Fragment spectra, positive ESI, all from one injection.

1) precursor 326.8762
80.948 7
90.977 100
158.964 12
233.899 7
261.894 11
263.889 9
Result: Probably not a sample metabolite as such: salt cluster ion, C2H6O6Cl2Na4K+. (p = 0.97). tR 431 s.

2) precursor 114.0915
55.055 5 C4H7+ (C2H5NO lost)
56.050 7 C3H6N+ (C3H6O lost)
58.066 2 C3H8N+ (C3H4O lost)
59.061 4
68.050 1 C4H6N+ (C2H6O lost)
69.045 3
69.070 5 C5H9+ (CH3NO lost)
70.066 14 C4H8N+ (C2H4O lost)
71.061 3
72.081 25 C4H10N+ (C2H2O lost)
73.077 19
74.097 5
79.055 5 C6H7+ (H2O + NH3 lost)
83.061 3
86.061 1 C4H8NO+ (C2H4 lost)
96.081 12 C6H10N+ (H2O lost)
97.065 3 C6H9O+ (NH3 lost)
97.076 7
97.084 1
98.060 3 C5H8NO+ (CH4 lost)
98.097 3
114.091 100 C6H12NO+ (precursor)
Result: Ion C6H12NO+, likely [M+H]+ of C6H11NO; structure open. (p = 0.75). tR 430 s.

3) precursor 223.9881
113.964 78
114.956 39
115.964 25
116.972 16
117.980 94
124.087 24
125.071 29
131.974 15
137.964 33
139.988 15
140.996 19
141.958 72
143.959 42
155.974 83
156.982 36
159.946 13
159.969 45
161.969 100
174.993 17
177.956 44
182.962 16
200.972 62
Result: Reads as inorganic or metal-containing ion. (p = 0.80). tR 432 s.

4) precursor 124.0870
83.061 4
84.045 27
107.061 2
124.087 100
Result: Tentative composition C6H10N3+. tR 416 s.

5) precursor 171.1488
72.045 14 C3H6NO+ (C6H13N lost)
83.086 5 C6H11+ (C3H8N2O lost)
89.071 21 C3H9N2O+ (C6H10 lost)
90.904 10
100.112 100 C6H14N+ (C3H5NO lost)
101.116 7
109.101 5 C8H13+ (CH6N2O lost)
128.143 9 C8H18N+ (HNCO lost)
130.061 16
131.930 16
149.940 32
171.149 27 C9H19N2O+ (precursor)
Result: Ion C9H19N2O+, likely [M+H]+ of C9H18N2O; structure open. (p = 0.90). tR 412 s.
Possible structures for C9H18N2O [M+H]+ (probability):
  2-amino-N-cyclohexylpropanamide, CC(N)C(=O)NC1CCCCC1 0.21
  other 0.79

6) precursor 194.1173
58.066 20 C3H8N+
66.977 4
67.100 4
73.890 4
75.874 4
78.873 5
84.955 5
89.060 15
113.964 11
124.087 7
126.972 11
131.951 6
131.974 7
133.086 9
135.044 53 C8H7O2+ (C3H9N lost)
136.047 10
149.059 7 C9H9O2+ (C2H7N lost)
149.961 9
154.832 4
172.977 8
176.993 6
194.117 100 C11H16NO2+ (precursor)
Result: Tentative composition C11H16NO2+. (p = 0.66). tR 412 s.
Possible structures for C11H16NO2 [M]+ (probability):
  (3-carboxyphenyl)methyl-trimethylazanium, C[N+](C)(C)Cc1cccc(C(=O)O)c1 0.28
  (4-carboxyphenyl)methyl-trimethylazanium, C[N+](C)(C)Cc1ccc(C(=O)O)cc1 0.05
  other 0.67

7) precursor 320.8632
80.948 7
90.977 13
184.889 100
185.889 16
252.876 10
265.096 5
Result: Reads as inorganic or metal-containing ion. (p = 0.80). tR 414 s.

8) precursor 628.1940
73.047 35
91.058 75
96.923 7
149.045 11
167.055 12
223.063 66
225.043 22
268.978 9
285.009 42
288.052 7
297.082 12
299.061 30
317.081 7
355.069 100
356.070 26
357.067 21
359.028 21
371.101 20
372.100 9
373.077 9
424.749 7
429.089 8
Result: Reads as siloxane background ion. (p = 0.95). tR 436 s.

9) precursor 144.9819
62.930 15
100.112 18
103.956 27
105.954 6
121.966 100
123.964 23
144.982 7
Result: Reads as inorganic or metal-containing ion. (p = 0.80). tR 410 s.

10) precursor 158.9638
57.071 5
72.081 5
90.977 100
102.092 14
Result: Reads as inorganic or metal-containing ion. (p = 0.80). tR 414 s.

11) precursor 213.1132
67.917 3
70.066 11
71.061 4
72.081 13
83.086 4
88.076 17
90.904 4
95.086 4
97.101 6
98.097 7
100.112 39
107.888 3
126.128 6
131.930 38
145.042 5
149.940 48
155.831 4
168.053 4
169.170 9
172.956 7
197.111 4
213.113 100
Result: Reads as inorganic or metal-containing ion. This scan alone may not settle the call. (p = 0.78). tR 430 s.

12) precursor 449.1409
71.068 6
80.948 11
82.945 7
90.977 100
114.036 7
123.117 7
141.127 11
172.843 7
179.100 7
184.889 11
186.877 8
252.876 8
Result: Low-mass fragments fit 141.127 C9H17O+, 123.117 C9H15+. No confident formula. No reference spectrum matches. tR 414 s.

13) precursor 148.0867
64.928 5
66.034 9 C4H4N+ (C4H6N2 lost)
67.030 100 C3H3N2+ (C5H7N lost)
82.053 4
107.061 26 C6H7N2+ (C2H3N lost)
108.056 7 C5H6N3+ (C3H4 lost)
108.068 26 C6H8N2+•
108.904 4
109.064 4
109.076 8 C6H9N2+ (C2HN lost)
121.076 4 C7H9N2+ (HCN lost)
122.071 24 C6H8N3+ (C2H2 lost)
123.964 15
124.968 9
140.082 9
148.087 68 C8H10N3+ (precursor)
Result: Tentative composition C8H10N3+. (p = 0.70). tR 437 s.

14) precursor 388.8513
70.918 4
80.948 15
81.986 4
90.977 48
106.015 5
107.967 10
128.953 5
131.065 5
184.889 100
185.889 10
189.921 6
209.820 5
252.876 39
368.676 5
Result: Reads as inorganic or metal-containing ion. (p = 0.80). tR 410 s.

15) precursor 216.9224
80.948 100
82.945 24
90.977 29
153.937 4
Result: Probably not a sample metabolite as such: salt cluster ion, C2O2ClF3Na3+. (p = 0.97). tR 411 s.

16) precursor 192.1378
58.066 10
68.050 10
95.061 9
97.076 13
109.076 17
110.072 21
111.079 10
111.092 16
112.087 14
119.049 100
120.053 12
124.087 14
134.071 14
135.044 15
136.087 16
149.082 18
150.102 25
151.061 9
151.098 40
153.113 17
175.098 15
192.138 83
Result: Ion formula C12H18NO+; adduct and structure open. tR 436 s.

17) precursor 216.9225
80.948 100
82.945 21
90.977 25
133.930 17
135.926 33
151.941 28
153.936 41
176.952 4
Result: Reads as inorganic or metal-containing ion. (p = 0.80). tR 437 s.

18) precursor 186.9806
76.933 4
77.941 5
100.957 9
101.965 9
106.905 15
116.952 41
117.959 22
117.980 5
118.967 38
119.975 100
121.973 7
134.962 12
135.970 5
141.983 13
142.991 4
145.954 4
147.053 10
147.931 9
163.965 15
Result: Reads as inorganic or metal-containing ion. (p = 0.80). tR 412 s.

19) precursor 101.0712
59.061 100 C2H7N2+ (C2H2O lost)
60.045 11 C2H6NO+ (C2H3N lost)
101.071 6 C4H9N2O+ (precursor)
Result: Ion C4H9N2O+, likely [M+H]+ of C4H8N2O; structure open. Likely class: Carboxylic acids and derivatives. (p = 0.82). tR 412 s.
Possible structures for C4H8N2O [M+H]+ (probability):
  N-(1-aminoethylidene)acetamide, CC(=O)N=C(C)N 0.20
  N-(methyliminomethyl)acetamide, CN=CNC(C)=O 0.05
  other 0.75

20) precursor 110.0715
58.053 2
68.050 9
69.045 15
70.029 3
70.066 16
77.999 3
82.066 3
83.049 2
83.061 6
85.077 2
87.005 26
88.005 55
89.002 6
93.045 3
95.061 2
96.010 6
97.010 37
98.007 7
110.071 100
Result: Ion formula C5H8N3+; adduct and structure open. This scan alone may not settle the call. tR 425 s.

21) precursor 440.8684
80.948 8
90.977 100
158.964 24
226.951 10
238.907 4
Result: Reads as inorganic or metal-containing ion. (p = 0.80). tR 415 s.

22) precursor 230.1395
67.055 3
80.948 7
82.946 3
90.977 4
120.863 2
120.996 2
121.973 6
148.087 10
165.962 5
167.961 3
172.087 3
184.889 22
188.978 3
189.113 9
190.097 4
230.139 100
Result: Ion formula C12H16N5+; adduct and structure open. This scan alone may not settle the call. tR 413 s.

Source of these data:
Sample origin: Homo sapiens
Mass spectrometer: Q Exactive
Material: blood plasma
Project: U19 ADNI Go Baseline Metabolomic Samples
Tags: plasma
Repository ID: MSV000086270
